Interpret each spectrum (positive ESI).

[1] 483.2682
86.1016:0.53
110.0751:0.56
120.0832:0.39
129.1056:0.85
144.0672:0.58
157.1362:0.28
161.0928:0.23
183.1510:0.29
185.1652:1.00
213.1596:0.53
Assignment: No confident formula. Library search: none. tR 3.8 min.

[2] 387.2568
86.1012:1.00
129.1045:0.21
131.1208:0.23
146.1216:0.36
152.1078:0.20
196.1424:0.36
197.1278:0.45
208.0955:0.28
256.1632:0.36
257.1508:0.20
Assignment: Small ions: 152.1078 C9H14NO+. No confident formula. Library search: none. tR 3.8 min.

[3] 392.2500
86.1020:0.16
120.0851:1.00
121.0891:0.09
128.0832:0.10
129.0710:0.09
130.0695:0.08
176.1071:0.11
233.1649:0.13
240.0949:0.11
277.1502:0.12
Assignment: The ion is C21H34N3O4+. A better scan would help confirm this. Some main peaks are unassigned, so the spectrum may be mixed. tR 4.1 min.

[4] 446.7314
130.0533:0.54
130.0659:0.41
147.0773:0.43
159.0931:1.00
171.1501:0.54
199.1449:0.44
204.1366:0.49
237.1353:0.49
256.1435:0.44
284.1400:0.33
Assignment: Small ions: 130.0659 C9H8N+. Possible markers: 130.0659 (indole methylene). No confident formula. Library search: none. tR 3.8 min.

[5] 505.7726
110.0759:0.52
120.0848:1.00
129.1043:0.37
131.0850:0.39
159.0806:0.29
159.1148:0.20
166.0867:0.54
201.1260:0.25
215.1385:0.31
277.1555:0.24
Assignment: No confident formula. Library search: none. tR 3.8 min.

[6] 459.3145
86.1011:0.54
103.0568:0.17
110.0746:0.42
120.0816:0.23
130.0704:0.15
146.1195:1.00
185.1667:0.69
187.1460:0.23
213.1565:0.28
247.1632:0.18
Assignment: Small ions: 120.0816 C8H10N+. Possible markers: 120.0816 (phenylalanine immonium). No confident formula. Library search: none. tR 4.0 min.

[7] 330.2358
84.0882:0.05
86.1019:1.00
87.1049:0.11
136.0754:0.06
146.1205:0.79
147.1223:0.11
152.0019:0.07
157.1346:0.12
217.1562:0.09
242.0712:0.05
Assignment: Tentative composition C16H32N3O4+. A better scan would help confirm this. Some main peaks are unassigned, so the spectrum may be mixed. tR 3.9 min.

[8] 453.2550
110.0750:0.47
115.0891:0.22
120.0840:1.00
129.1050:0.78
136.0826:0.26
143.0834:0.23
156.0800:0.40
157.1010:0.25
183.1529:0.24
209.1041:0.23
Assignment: Small ions: 157.1010 C12H13+. No confident formula. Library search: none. tR 3.8 min.

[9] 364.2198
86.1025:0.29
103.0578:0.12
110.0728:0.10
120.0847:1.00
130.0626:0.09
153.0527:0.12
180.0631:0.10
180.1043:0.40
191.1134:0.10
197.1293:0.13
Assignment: Tentative composition C19H30N3O4+. A better scan would help confirm this. Some main peaks are unassigned, so the spectrum may be mixed. tR 4.0 min.

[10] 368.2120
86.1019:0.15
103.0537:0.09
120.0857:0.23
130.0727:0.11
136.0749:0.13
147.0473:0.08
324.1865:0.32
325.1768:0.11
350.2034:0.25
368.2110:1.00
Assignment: Losses from the precursor: H2O to 350.2034. No confident formula. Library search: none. tR 3.6 min.

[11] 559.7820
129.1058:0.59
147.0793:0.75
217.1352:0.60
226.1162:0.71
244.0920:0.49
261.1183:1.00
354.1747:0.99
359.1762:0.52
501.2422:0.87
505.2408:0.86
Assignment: No confident formula. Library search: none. tR 3.9 min.

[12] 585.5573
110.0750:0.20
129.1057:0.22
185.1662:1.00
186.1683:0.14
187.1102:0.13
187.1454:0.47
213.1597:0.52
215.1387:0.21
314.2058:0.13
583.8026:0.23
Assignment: Candidate ion formulas, none certain: C35H73N2O4+ (53% of fragment height). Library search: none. tR 3.5 min.

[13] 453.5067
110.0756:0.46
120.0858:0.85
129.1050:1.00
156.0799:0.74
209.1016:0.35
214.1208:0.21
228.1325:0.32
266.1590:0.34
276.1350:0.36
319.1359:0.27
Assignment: No confident formula. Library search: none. tR 3.8 min.

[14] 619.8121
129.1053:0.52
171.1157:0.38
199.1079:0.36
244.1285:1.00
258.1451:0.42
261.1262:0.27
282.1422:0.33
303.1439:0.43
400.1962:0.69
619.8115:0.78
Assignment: No confident formula. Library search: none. tR 3.7 min.

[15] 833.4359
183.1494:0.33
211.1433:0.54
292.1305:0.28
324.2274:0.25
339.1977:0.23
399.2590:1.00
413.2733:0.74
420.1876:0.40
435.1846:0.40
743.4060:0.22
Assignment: No confident formula. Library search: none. tR 3.6 min.

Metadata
Organism: Mus musculus
Instrument: maXis 4G
Preparation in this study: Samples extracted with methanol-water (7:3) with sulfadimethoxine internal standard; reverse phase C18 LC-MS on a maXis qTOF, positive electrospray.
Extract: methanol-water (7:3)
Treatment: PLT bile acid gavage
Material: stomach
Data set: Bile acids gavage experiment
Keywords: bile acids, mice
Accession: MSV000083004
